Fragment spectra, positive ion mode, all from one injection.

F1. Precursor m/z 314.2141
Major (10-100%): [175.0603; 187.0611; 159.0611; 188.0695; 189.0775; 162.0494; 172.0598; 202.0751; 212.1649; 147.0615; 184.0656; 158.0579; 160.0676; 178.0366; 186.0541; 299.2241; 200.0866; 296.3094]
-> Ion formula probably C20H28NO2+. This scan alone may not settle the call. Retention 6.7 min.

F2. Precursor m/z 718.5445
Major (10-100%): [577.5203 [C37H69O4+ loss of C2H8NO4P]; 578.5212; 260.1623; 282.2729; 579.5294; 239.2364 [C16H31O+]]
Minor (0-10%): [123.1150 [C9H15+]; 265.2465; 313.2699; 339.2940; 308.2858; 277.1660; 69.0718; 384.0771; 248.2396; 289.2868; 328.1173; 603.5409]
-> C39H77NO8P+; most likely C39H76NO8P as [M+H]+. No structure assigned. This scan alone may not settle the call. Retention 6.7 min.

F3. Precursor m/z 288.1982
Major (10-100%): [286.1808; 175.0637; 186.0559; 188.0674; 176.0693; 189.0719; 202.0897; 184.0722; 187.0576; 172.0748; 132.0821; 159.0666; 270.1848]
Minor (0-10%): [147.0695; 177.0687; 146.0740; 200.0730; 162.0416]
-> The ion is C18H26NO2+. Retention 6.6 min.

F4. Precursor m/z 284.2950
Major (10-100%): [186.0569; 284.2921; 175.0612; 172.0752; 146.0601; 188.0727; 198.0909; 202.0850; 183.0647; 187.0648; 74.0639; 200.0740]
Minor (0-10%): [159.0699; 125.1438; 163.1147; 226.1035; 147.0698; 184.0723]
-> Ion formula probably C18H38NO+. Much of the strong signal is not assigned to this ion. Retention 6.6 min.

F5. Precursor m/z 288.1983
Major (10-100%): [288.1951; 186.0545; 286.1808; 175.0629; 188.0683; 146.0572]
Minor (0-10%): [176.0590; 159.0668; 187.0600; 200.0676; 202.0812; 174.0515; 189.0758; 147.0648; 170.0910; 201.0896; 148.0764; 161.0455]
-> The ion is C18H26NO2+. Retention 6.7 min.

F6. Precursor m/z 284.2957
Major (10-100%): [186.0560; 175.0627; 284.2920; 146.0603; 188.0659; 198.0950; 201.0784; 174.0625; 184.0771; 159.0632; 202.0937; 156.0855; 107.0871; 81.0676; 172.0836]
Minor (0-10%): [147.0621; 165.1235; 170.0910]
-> Ion formula probably C18H38NO+. Much of the strong signal is not assigned to this ion. Retention 6.8 min.

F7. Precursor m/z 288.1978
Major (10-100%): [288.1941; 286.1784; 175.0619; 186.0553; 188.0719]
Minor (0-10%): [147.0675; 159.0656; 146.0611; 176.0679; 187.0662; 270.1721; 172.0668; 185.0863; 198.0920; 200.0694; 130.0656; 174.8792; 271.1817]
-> The ion is C18H26NO2+. Retention 6.6 min.

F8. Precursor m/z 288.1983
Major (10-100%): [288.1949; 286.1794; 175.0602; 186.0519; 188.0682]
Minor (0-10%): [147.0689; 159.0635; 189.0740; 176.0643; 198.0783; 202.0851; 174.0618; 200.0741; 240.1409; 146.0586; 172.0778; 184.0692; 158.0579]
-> The ion is C18H26NO2+. Retention 6.6 min.

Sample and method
Organism or sample type: Pseudomonas aeruginosa
Acquired on: microTOF LC
Study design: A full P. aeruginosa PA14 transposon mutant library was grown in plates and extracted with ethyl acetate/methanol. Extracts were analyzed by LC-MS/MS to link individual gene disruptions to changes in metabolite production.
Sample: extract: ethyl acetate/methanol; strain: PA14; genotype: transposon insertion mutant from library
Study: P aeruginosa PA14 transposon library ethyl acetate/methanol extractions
Tags: proteomics
